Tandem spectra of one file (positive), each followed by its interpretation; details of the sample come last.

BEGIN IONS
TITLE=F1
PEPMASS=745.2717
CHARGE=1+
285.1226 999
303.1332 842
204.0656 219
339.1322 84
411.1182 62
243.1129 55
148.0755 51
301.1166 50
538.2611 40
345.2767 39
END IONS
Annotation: Likely formula C38H40N4O12 ([M+H]+, ion C38H41N4O12+). A better scan would help confirm this. Confidence 0.76. Eluted at 363 s.
Annotated peaks: 148.0755: C9H10NO+ | 204.0656: C11H10NO3+ | 243.1129: C14H15N2O2+ | 285.1226: C16H17N2O3+ | 303.1332: C16H19N2O4+ | 411.1182: C21H19N2O7+
Ranked candidates for C38H40N4O12 [M+H]+: COC(=O)C1C(=O)c2c([nH]c(Cc3[nH]c(C=O)c(C)c3CCOC(=O)CC(=O)O)c2C)C1c1[nH]c(C=C2NC(=O)C(C3CO3)=C2C)c(C)c1CCC(=O)O (in silico) (0.14) | other (0.86)

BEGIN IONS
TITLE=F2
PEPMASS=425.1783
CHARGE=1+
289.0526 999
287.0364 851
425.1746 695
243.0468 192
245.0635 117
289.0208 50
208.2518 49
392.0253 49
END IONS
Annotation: Tentative formulas, best first: C25H29O4S+ 0.26. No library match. Eluted at 363 s.

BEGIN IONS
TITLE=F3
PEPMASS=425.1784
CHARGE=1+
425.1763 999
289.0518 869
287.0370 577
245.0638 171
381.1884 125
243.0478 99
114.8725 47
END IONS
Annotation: Likely formula C19H30O9 ([M+Na]+, ion C19H30NaO9+). Confidence 0.98. Eluted at 365 s.
Annotated peaks: 243.0478: C8H12NaO7+ | 245.0638: C8H14NaO7+ | 287.0370: C9H12NaO9+ | 381.1884: C18H30NaO7+ | 425.1763: precursor
Ranked candidates for C19H30O9 [M+Na]+: C=CC(C)(CCC=C(C)C)OC1OC(COC(=O)CC(=O)O)C(O)C(O)C1O (0.49) | CC(C)=CCCC(C)=CCOC1OC(COC(=O)CC(=O)O)C(O)C(O)C1O (0.18) | other (0.33)

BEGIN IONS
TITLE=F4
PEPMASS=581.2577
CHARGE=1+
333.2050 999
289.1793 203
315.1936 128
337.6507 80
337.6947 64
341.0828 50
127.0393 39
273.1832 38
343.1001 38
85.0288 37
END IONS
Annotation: Tentative composition C29H41O12+. A better scan would help confirm this. Confidence 0.78. Eluted at 367 s.
Annotated peaks: 289.1793: C18H25O3+ | 333.2050: C20H29O4+

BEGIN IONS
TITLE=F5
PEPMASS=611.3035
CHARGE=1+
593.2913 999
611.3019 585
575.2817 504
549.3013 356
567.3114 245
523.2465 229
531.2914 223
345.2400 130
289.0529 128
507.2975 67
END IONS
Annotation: Likely formula C29H48O12 ([M+Na]+, ion C29H48NaO12+). Eluted at 367 s.

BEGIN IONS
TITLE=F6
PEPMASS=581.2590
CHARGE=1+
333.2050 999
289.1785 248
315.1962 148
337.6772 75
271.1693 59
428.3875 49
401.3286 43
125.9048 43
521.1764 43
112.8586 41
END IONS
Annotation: Tentative composition C29H41O12+. Confidence 0.80. Eluted at 368 s.
Annotated peaks: 271.1693: C18H23O2+ | 315.1962: C20H27O3+ | 333.2050: C20H29O4+

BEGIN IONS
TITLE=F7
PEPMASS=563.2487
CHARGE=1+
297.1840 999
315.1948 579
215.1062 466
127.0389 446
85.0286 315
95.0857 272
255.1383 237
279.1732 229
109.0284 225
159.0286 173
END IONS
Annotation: Likely formula C29H38O11 ([M+H]+, ion C29H39O11+). Confidence 0.79. Eluted at 369 s.
Annotated peaks: 85.0286: C4H5O2+ | 95.0857: C7H11+ | 109.0284: C6H5O2+ | 127.0389: C6H7O3+ | 159.0286: C6H7O5+ | 215.1062: C14H15O2+ | 255.1383: C17H19O2+ | 297.1840: C20H25O2+ | 315.1948: C20H27O3+

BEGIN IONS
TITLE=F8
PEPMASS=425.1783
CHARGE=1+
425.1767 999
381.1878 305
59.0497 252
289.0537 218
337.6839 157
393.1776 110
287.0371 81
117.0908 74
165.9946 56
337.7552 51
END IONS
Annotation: Likely formula C19H30O9 ([M+Na]+, ion C19H30NaO9+). A better scan would help confirm this. Confidence 0.92. Eluted at 375 s.
Annotated peaks: 59.0497: C3H7O+ | 117.0908: C6H13O2+ | 287.0371: C9H12NaO9+ | 289.0537: C9H14NaO9+ | 381.1878: C18H30NaO7+ | 425.1767: precursor
Ranked candidates for C19H30O9 [M+Na]+: C=CC(C)(CCC=C(C)C)OC1OC(COC(=O)CC(=O)O)C(O)C(O)C1O (0.36) | CC(C)=CCCC(C)=CCOC1OC(COC(=O)CC(=O)O)C(O)C(O)C1O (0.17) | other (0.47)

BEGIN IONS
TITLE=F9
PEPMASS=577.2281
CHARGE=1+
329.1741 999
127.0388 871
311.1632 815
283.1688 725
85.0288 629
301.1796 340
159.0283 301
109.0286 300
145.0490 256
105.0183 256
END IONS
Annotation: Tentative composition C29H37O12+. Confidence 0.63. Eluted at 377 s.
Annotated peaks: 85.0288: C4H5O2+ | 105.0183: C3H5O4+ | 109.0286: C6H5O2+ | 127.0388: C6H7O3+ | 145.0490: C6H9O4+ | 159.0283: C6H7O5+ | 283.1688: C19H23O2+ | 301.1796: C19H25O3+ | 311.1632: C20H23O3+ | 329.1741: C20H25O4+

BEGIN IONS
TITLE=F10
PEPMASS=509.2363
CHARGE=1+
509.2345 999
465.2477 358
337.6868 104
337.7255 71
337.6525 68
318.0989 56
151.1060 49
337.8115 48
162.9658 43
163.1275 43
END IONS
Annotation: Tentative composition C24H38NaO10+. A better scan would help confirm this. Eluted at 379 s.

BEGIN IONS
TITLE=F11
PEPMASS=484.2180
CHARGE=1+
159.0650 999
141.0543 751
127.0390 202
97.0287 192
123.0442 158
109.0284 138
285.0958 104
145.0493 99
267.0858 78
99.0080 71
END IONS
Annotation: Tentative composition C23H34NO10+. Confidence 0.69. Eluted at 389 s.
Annotated peaks: 97.0287: C5H5O2+ | 99.0080: C4H3O3+ | 109.0284: C6H5O2+ | 123.0442: C7H7O2+ | 127.0390: C6H7O3+ | 141.0543: C7H9O3+ | 145.0493: C6H9O4+ | 159.0650: C7H11O4+ | 267.0858: C13H15O6+

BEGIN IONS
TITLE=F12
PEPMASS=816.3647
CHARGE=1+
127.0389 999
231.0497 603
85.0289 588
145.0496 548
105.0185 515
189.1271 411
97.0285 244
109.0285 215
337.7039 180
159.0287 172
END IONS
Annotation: Likely formula C38H54O18 ([M+NH4]+, ion C38H58NO18+). Confidence 0.89. Eluted at 392 s.
Annotated peaks: 85.0289: C4H5O2+ | 97.0285: C5H5O2+ | 105.0185: C3H5O4+ | 109.0285: C6H5O2+ | 127.0389: C6H7O3+ | 145.0496: C6H9O4+ | 159.0287: C6H7O5+ | 189.1271: C13H17O+ | 231.0497: C9H11O7+

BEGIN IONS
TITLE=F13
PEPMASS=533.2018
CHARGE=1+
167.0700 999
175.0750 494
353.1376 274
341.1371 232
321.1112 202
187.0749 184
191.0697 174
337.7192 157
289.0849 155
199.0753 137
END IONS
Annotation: Tentatively COc1cc(C2Oc3c(OC)cc(C=CCO)cc3C2COC2OC(CO)C(O)C(O)C2O)cc(OC)c1O or a related isomer (C27H34O12, [M+H-H2O]+). Class: 2-arylbenzofuran flavonoids. Confidence 0.51. Eluted at 396 s.
Annotated peaks: 167.0700: C9H11O3+ | 175.0750: C11H11O2+ | 187.0749: C12H11O2+ | 191.0697: C11H11O3+ | 199.0753: C13H11O2+ | 289.0849: C19H13O3+ | 321.1112: C20H17O4+ | 353.1376: C21H21O5+

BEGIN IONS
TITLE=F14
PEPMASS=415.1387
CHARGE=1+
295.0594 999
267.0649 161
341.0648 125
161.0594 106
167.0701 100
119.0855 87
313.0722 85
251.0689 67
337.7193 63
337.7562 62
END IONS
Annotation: Likely formula C22H22O8 ([M+H]+, ion C22H23O8+). Confidence 0.84. Eluted at 398 s.
Annotated peaks: 119.0855: C9H11+ | 161.0594: C10H9O2+ | 167.0701: C9H11O3+ | 267.0649: C16H11O4+ | 295.0594: C17H11O5+ | 341.0648: C18H13O7+

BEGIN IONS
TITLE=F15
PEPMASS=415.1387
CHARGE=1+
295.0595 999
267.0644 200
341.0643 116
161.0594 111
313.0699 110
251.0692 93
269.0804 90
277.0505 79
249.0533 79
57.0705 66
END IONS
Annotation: Likely formula C22H22O8 ([M+H]+, ion C22H23O8+). Confidence 0.86. Eluted at 401 s.
Annotated peaks: 57.0705: C4H9+ | 161.0594: C10H9O2+ | 251.0692: C16H11O3+ | 267.0644: C16H11O4+ | 269.0804: C16H13O4+ | 295.0595: C17H11O5+ | 313.0699: C17H13O6+

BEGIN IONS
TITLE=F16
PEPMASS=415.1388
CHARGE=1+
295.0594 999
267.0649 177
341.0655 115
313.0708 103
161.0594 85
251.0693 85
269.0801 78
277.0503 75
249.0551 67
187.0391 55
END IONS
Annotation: Likely formula C22H22O8 ([M+H]+, ion C22H23O8+). Confidence 0.86. Eluted at 402 s.
Annotated peaks: 161.0594: C10H9O2+ | 187.0391: C11H7O3+ | 249.0551: C16H9O3+ | 251.0693: C16H11O3+ | 267.0649: C16H11O4+ | 269.0801: C16H13O4+ | 295.0594: C17H11O5+ | 313.0708: C17H13O6+ | 341.0655: C18H13O7+

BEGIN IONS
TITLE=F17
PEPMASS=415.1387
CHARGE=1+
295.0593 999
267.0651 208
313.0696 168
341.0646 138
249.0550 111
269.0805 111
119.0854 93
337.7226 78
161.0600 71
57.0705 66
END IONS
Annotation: Likely formula C22H22O8 ([M+H]+, ion C22H23O8+). Confidence 0.85. Eluted at 402 s.
Annotated peaks: 57.0705: C4H9+ | 119.0854: C9H11+ | 161.0600: C10H9O2+ | 249.0550: C16H9O3+ | 267.0651: C16H11O4+ | 269.0805: C16H13O4+ | 295.0593: C17H11O5+ | 313.0696: C17H13O6+ | 341.0646: C18H13O7+

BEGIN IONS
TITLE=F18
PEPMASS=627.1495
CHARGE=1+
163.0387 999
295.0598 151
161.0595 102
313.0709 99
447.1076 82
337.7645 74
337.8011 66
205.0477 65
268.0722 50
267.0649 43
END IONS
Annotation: Tentative composition C34H27O12+. Confidence 0.68. Eluted at 425 s.
Annotated peaks: 161.0595: C10H9O2+ | 163.0387: C9H7O3+ | 267.0649: C16H11O4+ | 295.0598: C17H11O5+ | 313.0709: C17H13O6+ | 447.1076: C25H19O8+

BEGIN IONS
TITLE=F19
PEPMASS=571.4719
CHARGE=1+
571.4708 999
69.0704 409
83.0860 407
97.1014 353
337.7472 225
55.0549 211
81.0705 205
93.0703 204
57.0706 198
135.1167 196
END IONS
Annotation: Tentative composition C37H63O4+. Eluted at 426 s.
Annotated peaks: 55.0549: C4H7+ | 57.0706: C4H9+ | 69.0704: C5H9+ | 81.0705: C6H9+ | 83.0860: C6H11+ | 93.0703: C7H9+ | 97.1014: C7H13+ | 135.1167: C10H15+ | 571.4708: precursor

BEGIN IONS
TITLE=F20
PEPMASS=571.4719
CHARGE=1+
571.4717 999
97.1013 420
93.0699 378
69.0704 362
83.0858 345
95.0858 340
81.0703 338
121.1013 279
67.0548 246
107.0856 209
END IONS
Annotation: Tentative composition C37H63O4+. Eluted at 427 s.
Annotated peaks: 67.0548: C5H7+ | 69.0704: C5H9+ | 81.0703: C6H9+ | 83.0858: C6H11+ | 93.0699: C7H9+ | 95.0858: C7H11+ | 97.1013: C7H13+ | 107.0856: C8H11+ | 121.1013: C9H13+ | 571.4717: precursor

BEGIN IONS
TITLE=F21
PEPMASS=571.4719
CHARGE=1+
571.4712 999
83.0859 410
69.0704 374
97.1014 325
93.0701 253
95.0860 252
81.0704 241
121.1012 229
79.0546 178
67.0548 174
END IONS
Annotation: Tentative composition C37H63O4+. Eluted at 428 s.
Annotated peaks: 67.0548: C5H7+ | 69.0704: C5H9+ | 79.0546: C6H7+ | 81.0704: C6H9+ | 83.0859: C6H11+ | 93.0701: C7H9+ | 95.0860: C7H11+ | 97.1014: C7H13+ | 121.1012: C9H13+ | 571.4712: precursor

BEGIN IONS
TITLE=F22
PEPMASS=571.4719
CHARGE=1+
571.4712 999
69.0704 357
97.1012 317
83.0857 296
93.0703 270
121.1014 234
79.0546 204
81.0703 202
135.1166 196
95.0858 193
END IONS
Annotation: Tentative composition C37H63O4+. Eluted at 429 s.
Annotated peaks: 69.0704: C5H9+ | 79.0546: C6H7+ | 81.0703: C6H9+ | 83.0857: C6H11+ | 93.0703: C7H9+ | 95.0858: C7H11+ | 97.1012: C7H13+ | 121.1014: C9H13+ | 135.1166: C10H15+ | 571.4712: precursor

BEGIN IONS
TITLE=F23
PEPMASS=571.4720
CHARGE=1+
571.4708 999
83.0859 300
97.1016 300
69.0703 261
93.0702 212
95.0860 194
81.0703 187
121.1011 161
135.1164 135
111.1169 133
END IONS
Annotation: Tentative composition C37H63O4+. Eluted at 430 s.
Annotated peaks: 69.0703: C5H9+ | 81.0703: C6H9+ | 83.0859: C6H11+ | 93.0702: C7H9+ | 95.0860: C7H11+ | 97.1016: C7H13+ | 111.1169: C8H15+ | 121.1011: C9H13+ | 135.1164: C10H15+ | 571.4708: precursor

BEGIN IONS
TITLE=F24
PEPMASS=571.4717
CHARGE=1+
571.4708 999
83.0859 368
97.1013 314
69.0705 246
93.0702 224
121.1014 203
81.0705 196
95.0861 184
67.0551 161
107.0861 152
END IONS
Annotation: Tentative composition C37H63O4+. Eluted at 431 s.
Annotated peaks: 67.0551: C5H7+ | 69.0705: C5H9+ | 81.0705: C6H9+ | 83.0859: C6H11+ | 93.0702: C7H9+ | 95.0861: C7H11+ | 97.1013: C7H13+ | 107.0861: C8H11+ | 121.1014: C9H13+ | 571.4708: precursor

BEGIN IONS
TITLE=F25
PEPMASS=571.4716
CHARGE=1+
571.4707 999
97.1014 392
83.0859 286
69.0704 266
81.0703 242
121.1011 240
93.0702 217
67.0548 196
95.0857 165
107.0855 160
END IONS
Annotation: Tentative composition C37H63O4+. Eluted at 432 s.
Annotated peaks: 67.0548: C5H7+ | 69.0704: C5H9+ | 81.0703: C6H9+ | 83.0859: C6H11+ | 93.0702: C7H9+ | 95.0857: C7H11+ | 97.1014: C7H13+ | 107.0855: C8H11+ | 121.1011: C9H13+ | 571.4707: precursor

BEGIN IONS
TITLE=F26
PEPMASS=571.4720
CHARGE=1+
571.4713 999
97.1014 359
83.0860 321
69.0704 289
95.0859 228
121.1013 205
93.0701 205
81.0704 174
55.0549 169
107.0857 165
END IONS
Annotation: Tentative composition C37H63O4+. Eluted at 433 s.
Annotated peaks: 55.0549: C4H7+ | 69.0704: C5H9+ | 81.0704: C6H9+ | 83.0860: C6H11+ | 93.0701: C7H9+ | 95.0859: C7H11+ | 97.1014: C7H13+ | 107.0857: C8H11+ | 121.1013: C9H13+ | 571.4713: precursor

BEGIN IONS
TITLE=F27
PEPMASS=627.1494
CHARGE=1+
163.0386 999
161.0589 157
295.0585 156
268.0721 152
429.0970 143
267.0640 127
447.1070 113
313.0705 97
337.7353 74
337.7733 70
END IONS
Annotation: Tentative composition C34H27O12+. Confidence 0.68. Eluted at 433 s.
Annotated peaks: 161.0589: C10H9O2+ | 163.0386: C9H7O3+ | 268.0721: C16H12O4+• | 313.0705: C17H13O6+ | 429.0970: C25H17O7+ | 447.1070: C25H19O8+

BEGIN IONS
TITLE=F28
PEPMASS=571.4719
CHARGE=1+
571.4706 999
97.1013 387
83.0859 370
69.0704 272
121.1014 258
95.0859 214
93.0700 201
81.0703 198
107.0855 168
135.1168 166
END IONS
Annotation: Tentative composition C37H63O4+. Eluted at 433 s.
Annotated peaks: 69.0704: C5H9+ | 81.0703: C6H9+ | 83.0859: C6H11+ | 93.0700: C7H9+ | 95.0859: C7H11+ | 97.1013: C7H13+ | 107.0855: C8H11+ | 121.1014: C9H13+ | 135.1168: C10H15+ | 571.4706: precursor

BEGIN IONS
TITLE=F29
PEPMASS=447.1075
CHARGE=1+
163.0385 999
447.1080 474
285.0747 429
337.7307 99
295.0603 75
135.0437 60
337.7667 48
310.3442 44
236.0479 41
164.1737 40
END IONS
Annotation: Likely formula C25H18O8 ([M+H]+, ion C25H19O8+). Confidence 0.82. Eluted at 434 s.
Annotated peaks: 135.0437: C8H7O2+ | 163.0385: C9H7O3+ | 285.0747: C16H13O5+ | 295.0603: C17H11O5+ | 447.1080: precursor

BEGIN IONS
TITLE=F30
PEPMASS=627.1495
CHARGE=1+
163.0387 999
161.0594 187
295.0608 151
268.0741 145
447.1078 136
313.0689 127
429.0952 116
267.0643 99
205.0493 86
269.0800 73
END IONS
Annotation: Tentative composition C34H27O12+. Confidence 0.68. Eluted at 434 s.
Annotated peaks: 161.0594: C10H9O2+ | 163.0387: C9H7O3+ | 205.0493: C11H9O4+ | 267.0643: C16H11O4+ | 269.0800: C16H13O4+ | 295.0608: C17H11O5+ | 447.1078: C25H19O8+

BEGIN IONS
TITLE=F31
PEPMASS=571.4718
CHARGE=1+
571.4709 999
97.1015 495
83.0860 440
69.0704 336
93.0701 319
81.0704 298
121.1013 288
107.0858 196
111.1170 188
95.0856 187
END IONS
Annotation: Tentative composition C37H63O4+. Eluted at 434 s.
Annotated peaks: 69.0704: C5H9+ | 81.0704: C6H9+ | 83.0860: C6H11+ | 93.0701: C7H9+ | 95.0856: C7H11+ | 97.1015: C7H13+ | 107.0858: C8H11+ | 111.1170: C8H15+ | 121.1013: C9H13+ | 571.4709: precursor

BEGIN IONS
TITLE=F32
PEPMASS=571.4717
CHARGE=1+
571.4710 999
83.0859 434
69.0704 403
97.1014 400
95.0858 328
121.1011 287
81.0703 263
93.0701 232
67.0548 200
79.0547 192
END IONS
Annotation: Tentative composition C37H63O4+. Eluted at 435 s.
Annotated peaks: 67.0548: C5H7+ | 69.0704: C5H9+ | 79.0547: C6H7+ | 81.0703: C6H9+ | 83.0859: C6H11+ | 93.0701: C7H9+ | 95.0858: C7H11+ | 97.1014: C7H13+ | 121.1011: C9H13+ | 571.4710: precursor

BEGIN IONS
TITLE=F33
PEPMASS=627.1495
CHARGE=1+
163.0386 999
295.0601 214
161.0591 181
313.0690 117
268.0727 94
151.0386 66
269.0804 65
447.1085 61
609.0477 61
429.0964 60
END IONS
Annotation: Tentative composition C34H27O12+. Confidence 0.68. Eluted at 436 s.
Annotated peaks: 151.0386: C8H7O3+ | 161.0591: C10H9O2+ | 163.0386: C9H7O3+ | 269.0804: C16H13O4+ | 295.0601: C17H11O5+ | 429.0964: C25H17O7+ | 447.1085: C25H19O8+

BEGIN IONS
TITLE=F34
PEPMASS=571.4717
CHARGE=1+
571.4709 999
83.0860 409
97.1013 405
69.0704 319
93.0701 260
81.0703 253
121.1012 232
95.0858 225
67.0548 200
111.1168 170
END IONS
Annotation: Tentative composition C37H63O4+. Eluted at 436 s.
Annotated peaks: 67.0548: C5H7+ | 69.0704: C5H9+ | 81.0703: C6H9+ | 83.0860: C6H11+ | 93.0701: C7H9+ | 95.0858: C7H11+ | 97.1013: C7H13+ | 111.1168: C8H15+ | 121.1012: C9H13+ | 571.4709: precursor

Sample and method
Source: Plectranthus barbatus
MS platform: Orbitrap Fusion
Material: stem
Setting: botanical garden, adult live plants
Project: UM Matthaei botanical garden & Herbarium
